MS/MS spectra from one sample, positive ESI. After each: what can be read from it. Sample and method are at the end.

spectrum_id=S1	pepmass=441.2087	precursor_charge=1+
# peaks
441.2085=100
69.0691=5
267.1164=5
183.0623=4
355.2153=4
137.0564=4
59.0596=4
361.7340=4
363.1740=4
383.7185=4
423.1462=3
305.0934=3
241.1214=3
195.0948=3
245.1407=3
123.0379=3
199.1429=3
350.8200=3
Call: Low-mass fragments fit 69.0691 C5H9+, 59.0596 C2H7N2+.

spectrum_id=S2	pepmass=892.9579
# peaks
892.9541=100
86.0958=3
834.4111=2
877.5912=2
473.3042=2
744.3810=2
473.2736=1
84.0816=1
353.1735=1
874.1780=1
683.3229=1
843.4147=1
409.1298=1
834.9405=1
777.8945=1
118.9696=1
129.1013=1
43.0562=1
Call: Low-mass fragments fit 86.0958 C5H12N+.

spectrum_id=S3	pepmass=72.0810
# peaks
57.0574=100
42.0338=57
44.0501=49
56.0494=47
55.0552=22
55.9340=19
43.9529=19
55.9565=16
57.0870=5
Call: Best ion formula, uncertain: C4H10N+. Confidence 0.64.
Peaks: m/z 42.0338 C2H4N+ loss of C2H6 | m/z 44.0501 C2H6N+ loss of C2H4 | m/z 56.0494 C3H6N+ loss of CH4

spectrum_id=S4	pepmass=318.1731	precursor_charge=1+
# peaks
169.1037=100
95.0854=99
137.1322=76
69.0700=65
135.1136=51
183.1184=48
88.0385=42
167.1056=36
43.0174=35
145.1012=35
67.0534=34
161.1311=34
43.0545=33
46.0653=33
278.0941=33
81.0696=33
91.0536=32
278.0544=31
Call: Low-mass fragments fit 145.1012 C11H13+, 137.1322 C10H17+, 95.0854 C7H11+, 91.0536 C7H7+, 88.0385 C3H6NO2+, 81.0696 C6H9+, 69.0700 C5H9+, 67.0534 C5H7+, 46.0653 C2H8N+, 43.0545 C3H7+, 43.0174 C2H3O+. Candidate ion formulas, none certain: C15H28NO4S+, score 0.42.

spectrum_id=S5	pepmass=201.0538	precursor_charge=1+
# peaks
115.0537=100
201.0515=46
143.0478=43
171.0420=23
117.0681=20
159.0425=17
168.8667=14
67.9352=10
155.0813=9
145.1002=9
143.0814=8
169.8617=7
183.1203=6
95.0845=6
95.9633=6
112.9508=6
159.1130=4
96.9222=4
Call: Best ion formula, uncertain: C12H9O3+. The call may need more than this one scan.

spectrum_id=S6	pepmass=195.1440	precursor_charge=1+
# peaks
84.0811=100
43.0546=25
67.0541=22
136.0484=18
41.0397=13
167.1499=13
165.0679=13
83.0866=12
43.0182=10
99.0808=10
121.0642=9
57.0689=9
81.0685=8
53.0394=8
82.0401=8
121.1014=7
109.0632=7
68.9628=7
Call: Precursor loses CO to 167.1499.

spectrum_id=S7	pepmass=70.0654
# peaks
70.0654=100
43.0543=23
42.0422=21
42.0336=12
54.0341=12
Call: Best ion formula, uncertain: C4H8N+. Confidence 0.54.
Peaks: m/z 42.0336 C2H4N+ loss of C2H4 | m/z 43.0543 C3H7+ loss of HCN | m/z 54.0341 C3H4N+ loss of CH4 | m/z 70.0654 precursor
Chance of each structure for C4H7N [M+H]+: Butyronitrile, CCCC#N (0.28) | none of these (0.72)

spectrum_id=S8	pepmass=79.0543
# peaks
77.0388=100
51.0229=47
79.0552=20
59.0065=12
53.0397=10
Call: Best ion formula, uncertain: C6H7+.

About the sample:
Source: Homo sapiens
Instrument: 6545 Q-TOF LC/MS
Title: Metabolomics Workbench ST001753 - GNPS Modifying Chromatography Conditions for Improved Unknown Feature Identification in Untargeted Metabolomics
